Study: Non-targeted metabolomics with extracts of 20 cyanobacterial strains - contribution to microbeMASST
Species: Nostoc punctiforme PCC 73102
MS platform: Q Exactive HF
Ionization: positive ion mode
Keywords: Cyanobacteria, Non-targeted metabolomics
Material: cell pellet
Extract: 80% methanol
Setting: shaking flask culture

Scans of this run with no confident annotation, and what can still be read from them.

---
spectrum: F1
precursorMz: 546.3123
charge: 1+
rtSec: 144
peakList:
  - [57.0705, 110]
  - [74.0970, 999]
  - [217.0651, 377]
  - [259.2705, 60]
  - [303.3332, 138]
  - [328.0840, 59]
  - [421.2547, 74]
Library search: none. Ranked ion formulas (unconfirmed): C36H40N3O2+, score 0.08. Fragments with one fitting formula: 74.0970 C4H12N+, 57.0705 C4H9+.

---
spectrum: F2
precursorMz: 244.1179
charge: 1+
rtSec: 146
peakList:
  - [69.0705, 236, "C5H9+"]
  - [73.0288, 58, "C3H5O2+"]
  - [73.0653, 106, "C4H9O+"]
  - [84.0451, 24]
  - [85.0290, 114, "C4H5O2+"]
  - [86.0969, 220, "C5H12N+"]
  - [87.1004, 16]
  - [97.0651, 56, "C6H9O+"]
  - [97.9000, 15]
  - [102.0548, 18]
  - [115.0752, 23]
  - [118.1100, 19]
  - [130.0498, 108, "C5H8NO3+"]
  - [141.0911, 26]
  - [142.0499, 823, "C6H8NO3+"]
  - [156.0655, 69, "C7H10NO3+"]
  - [169.0859, 665, "C9H13O3+"]
  - [198.1125, 999, "C10H16NO3+"]
  - [223.7620, 24]
  - [244.1178, 601, "C11H18NO5+ precursor"]
Likely formula C11H17NO5 ([M+H]+, ion C11H18NO5+). Likely class: Carboxylic acids and derivatives. Estimated probability 0.84.
Possible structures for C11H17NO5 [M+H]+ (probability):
CC(C)CC(C(=O)O)N1CC(C(=O)O)CC1=O, p=37%
CCC(C)C(C(=O)O)N1CC(C(=O)O)CC1=O, p=5%
not listed, p=58%

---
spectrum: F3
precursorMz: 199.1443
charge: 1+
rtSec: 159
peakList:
  - [55.0550, 15]
  - [69.0703, 17]
  - [70.0656, 11]
  - [72.0450, 32]
  - [72.0815, 21]
  - [74.0970, 574, "C4H12N+"]
  - [83.0861, 46, "C6H11+"]
  - [98.0604, 201, "C5H8NO+"]
  - [100.0761, 158, "C5H10NO+"]
  - [117.1024, 18]
  - [139.1118, 11]
  - [139.1227, 59, "C8H15N2+"]
  - [140.1070, 999, "C8H14NO+"]
  - [157.1335, 366, "C8H17N2O+"]
  - [168.9001, 12]
  - [176.9319, 17]
  - [181.9222, 11]
  - [193.9472, 47]
  - [194.9437, 156]
  - [199.1446, 197, "C10H19N2O2+ precursor"]
Likely formula C10H18N2O2 ([M+H]+, ion C10H19N2O2+). Estimated probability 0.72.
Possible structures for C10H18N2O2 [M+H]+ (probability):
N-(4-acetamidobutyl)-2-methylprop-2-enamide, C=C(C)C(=O)NCCCCNC(C)=O, p=8%
CC=CC(=O)NCCCCNC(C)=O (in silico), p=7%
N-(5-acetamidopentyl)prop-2-enamide, C=CC(=O)NCCCCCNC(C)=O (in silico), p=3%
not listed, p=82%

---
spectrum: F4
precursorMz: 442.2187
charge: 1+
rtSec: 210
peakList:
  - [69.0341, 37]
  - [84.0449, 212, "C4H6NO+"]
  - [99.0446, 64, "C5H7O2+"]
  - [117.0547, 42, "C5H9O3+"]
  - [130.0500, 811, "C5H8NO3+"]
  - [135.0918, 86, "C8H11N2+"]
  - [136.0998, 142, "C8H12N2+•"]
  - [137.1075, 439, "C8H13N2+"]
  - [149.1073, 225, "C9H13N2+"]
  - [161.1071, 53, "C10H13N2+"]
  - [172.0604, 35]
  - [187.1230, 93, "C12H15N2+"]
  - [199.1232, 39]
  - [203.1180, 41, "C12H15N2O+"]
  - [205.1337, 118, "C12H17N2O+"]
  - [217.1340, 29]
  - [221.0204, 24]
  - [235.1440, 30]
  - [253.1544, 146]
  - [271.1652, 999, "C13H23N2O4+"]
  - [321.1805, 48]
  - [336.1915, 32]
  - [337.1764, 31]
  - [378.2018, 41]
  - [382.1974, 109, "C18H28N3O6+"]
  - [406.1995, 34]
  - [424.2073, 193]
  - [442.2183, 362, "C20H32N3O8+ precursor"]
Tentative composition C20H32N3O8+. Estimated probability 0.56.

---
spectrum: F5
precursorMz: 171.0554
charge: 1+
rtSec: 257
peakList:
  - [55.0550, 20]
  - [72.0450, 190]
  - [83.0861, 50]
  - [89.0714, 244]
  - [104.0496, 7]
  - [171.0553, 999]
Tentative composition C10H7N2O+. This ion alone may not settle the call.

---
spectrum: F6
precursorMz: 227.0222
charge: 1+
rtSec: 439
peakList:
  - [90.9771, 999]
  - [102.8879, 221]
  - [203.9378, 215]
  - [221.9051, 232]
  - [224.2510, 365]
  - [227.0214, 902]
Reads as inorganic or metal-containing ion. Estimated probability 0.65.

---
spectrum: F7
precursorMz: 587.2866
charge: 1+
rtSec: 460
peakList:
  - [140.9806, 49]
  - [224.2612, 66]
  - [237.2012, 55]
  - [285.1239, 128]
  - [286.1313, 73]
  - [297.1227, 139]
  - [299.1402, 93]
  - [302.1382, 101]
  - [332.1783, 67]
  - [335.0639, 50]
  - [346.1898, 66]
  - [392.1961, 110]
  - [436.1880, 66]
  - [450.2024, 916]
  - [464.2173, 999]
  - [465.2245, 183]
Likely formula C33H38N4O6 ([M+H]+, ion C33H39N4O6+).

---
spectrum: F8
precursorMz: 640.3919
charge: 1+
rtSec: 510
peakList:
  - [58.0118, 36]
  - [60.0451, 83, "C2H6NO+"]
  - [84.0813, 999, "C5H10N+"]
  - [86.0969, 68, "C5H12N+"]
  - [128.1073, 94, "C7H14NO+"]
  - [156.1023, 233, "C8H14NO2+"]
  - [171.1129, 136, "C8H15N2O2+"]
  - [192.8753, 33]
  - [199.1081, 90, "C9H15N2O3+"]
  - [207.1501, 63, "C12H19N2O+"]
  - [224.2668, 39]
  - [248.1748, 39]
  - [267.1707, 474, "C14H23N2O3+"]
  - [380.2557, 75, "C20H34N3O4+"]
  - [386.7389, 37]
  - [398.2651, 175, "C20H36N3O5+"]
  - [485.2974, 40]
Tentative composition C31H54N5O9+. Estimated probability 0.65.
